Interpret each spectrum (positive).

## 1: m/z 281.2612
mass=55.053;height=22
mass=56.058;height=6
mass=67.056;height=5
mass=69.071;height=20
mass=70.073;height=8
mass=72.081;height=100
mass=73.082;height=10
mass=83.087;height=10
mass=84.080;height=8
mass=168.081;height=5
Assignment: Fragments with one fitting formula: 83.087 C6H11+, 72.081 C4H10N+, 69.071 C5H9+, 55.053 C4H7+. No formula scored well. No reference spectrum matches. RT 1.3 min.

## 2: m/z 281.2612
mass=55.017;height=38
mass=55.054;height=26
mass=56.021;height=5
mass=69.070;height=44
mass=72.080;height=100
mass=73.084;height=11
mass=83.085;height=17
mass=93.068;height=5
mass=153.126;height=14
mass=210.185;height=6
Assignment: Fragments with one fitting formula: 72.080 C4H10N+, 69.070 C5H9+, 55.054 C4H7+, 55.017 C3H3O+. No formula scored well. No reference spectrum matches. RT 1.3 min.

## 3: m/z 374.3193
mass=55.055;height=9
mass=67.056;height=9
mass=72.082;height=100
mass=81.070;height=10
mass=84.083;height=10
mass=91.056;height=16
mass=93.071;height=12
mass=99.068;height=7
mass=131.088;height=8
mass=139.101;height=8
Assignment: Fragments with one fitting formula: 81.070 C6H9+, 67.056 C5H7+, 55.055 C4H7+. No formula scored well. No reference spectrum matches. RT 1.4 min.

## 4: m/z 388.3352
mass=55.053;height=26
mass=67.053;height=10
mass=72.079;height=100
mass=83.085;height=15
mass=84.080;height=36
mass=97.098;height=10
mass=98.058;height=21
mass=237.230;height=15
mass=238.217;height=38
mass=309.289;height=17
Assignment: Fragments with one fitting formula: 84.080 C5H10N+, 83.085 C6H11+, 55.053 C4H7+. Possible markers: 84.080 (lysine or pipecolate immonium). No formula scored well. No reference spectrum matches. RT 1.7 min.

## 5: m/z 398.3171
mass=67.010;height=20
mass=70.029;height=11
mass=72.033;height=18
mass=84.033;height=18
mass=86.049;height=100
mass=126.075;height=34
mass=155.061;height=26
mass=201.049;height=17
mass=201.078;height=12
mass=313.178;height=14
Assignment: Fragments with one fitting formula: 70.029 C3H4NO+. No formula scored well. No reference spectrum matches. RT 1.8 min.

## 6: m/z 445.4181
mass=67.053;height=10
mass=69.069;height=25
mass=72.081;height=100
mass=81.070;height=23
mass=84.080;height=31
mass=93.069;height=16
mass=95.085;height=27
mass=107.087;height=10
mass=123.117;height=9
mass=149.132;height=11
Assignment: Fragments with one fitting formula: 149.132 C11H17+, 84.080 C5H10N+, 81.070 C6H9+, 72.081 C4H10N+, 69.069 C5H9+. Possible markers: 84.080 (lysine or pipecolate immonium). No formula scored well. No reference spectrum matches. RT 2.6 min.

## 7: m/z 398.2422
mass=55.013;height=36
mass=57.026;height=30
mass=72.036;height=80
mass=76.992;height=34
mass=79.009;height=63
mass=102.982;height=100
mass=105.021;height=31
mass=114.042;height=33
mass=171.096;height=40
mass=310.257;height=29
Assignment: Ion formula probably C21H33N3NaO3+. Another ion of the same compound would help confirm this. Some main peaks are unassigned, so the spectrum may be mixed. RT 2.7 min.

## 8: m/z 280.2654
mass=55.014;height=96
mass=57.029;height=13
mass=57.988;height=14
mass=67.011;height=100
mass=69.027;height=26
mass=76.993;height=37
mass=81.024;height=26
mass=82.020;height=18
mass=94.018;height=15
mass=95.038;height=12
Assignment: Ion formula probably C18H34NO+. A better scan would help confirm this. Some main peaks are unassigned, so the spectrum may be mixed. RT 2.8 min.

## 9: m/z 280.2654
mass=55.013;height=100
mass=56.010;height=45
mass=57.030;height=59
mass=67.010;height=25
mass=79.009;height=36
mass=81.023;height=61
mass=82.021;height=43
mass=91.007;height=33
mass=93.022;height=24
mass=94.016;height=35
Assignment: Ion formula probably C18H34NO+. A better scan would help confirm this. Some main peaks are unassigned, so the spectrum may be mixed. RT 2.9 min.

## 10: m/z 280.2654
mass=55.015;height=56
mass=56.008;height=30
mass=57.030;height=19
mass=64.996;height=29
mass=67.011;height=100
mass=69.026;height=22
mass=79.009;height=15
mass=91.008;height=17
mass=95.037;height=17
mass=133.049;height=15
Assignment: Ion formula probably C18H34NO+. A better scan would help confirm this. Some main peaks are unassigned, so the spectrum may be mixed. RT 2.9 min.

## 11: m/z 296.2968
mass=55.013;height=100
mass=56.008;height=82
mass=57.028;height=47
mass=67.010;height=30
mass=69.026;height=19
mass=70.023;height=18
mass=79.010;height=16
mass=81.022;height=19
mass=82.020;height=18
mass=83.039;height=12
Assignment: Ion formula probably C19H38NO+. A better scan would help confirm this. Some main peaks are unassigned, so the spectrum may be mixed. RT 3.1 min.

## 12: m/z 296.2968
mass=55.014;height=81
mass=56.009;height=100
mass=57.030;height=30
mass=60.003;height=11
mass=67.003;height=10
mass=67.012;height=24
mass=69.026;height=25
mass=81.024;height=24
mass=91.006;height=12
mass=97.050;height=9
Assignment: Ion formula probably C19H38NO+. A better scan would help confirm this. Some main peaks are unassigned, so the spectrum may be mixed. RT 3.1 min.

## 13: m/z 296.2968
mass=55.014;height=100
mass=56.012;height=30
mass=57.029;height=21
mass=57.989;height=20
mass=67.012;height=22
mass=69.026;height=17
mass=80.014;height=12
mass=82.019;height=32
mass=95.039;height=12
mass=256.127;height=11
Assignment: Ion formula C19H38NO+; adduct and structure open. A better scan would help confirm this. Some main peaks are unassigned, so the spectrum may be mixed. RT 3.1 min.

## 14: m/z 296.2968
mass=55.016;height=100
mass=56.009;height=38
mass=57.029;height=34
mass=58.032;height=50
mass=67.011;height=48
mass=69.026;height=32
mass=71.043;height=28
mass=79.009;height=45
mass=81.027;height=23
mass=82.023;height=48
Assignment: Ion formula C19H38NO+; adduct and structure open. A better scan would help confirm this. Some main peaks are unassigned, so the spectrum may be mixed. RT 3.2 min.

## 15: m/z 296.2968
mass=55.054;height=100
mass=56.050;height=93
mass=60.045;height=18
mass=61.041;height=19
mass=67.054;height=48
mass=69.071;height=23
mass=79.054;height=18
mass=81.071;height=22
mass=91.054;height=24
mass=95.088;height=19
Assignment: Ion C19H38NO+, likely [M+H]+ of C19H37NO; structure open. A better scan would help confirm this. RT 3.2 min.
Fragment ions: 55.054 C4H7+ | 56.050 C3H6N+ | 60.045 C2H6NO+ | 67.054 C5H7+ | 69.071 C5H9+ | 79.054 C6H7+ | 81.071 C6H9+ | 91.054 C7H7+

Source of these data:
Study organism: Marine sponges, algae and tunicates
Study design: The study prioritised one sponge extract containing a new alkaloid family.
Run details: material: marine sponge n-BuOH extract; method: UPLC-QTOF MS/MS, Agilent 6545; extract: n-BuOH partition of EtOH extract
Data set: Marine Specimens Lab
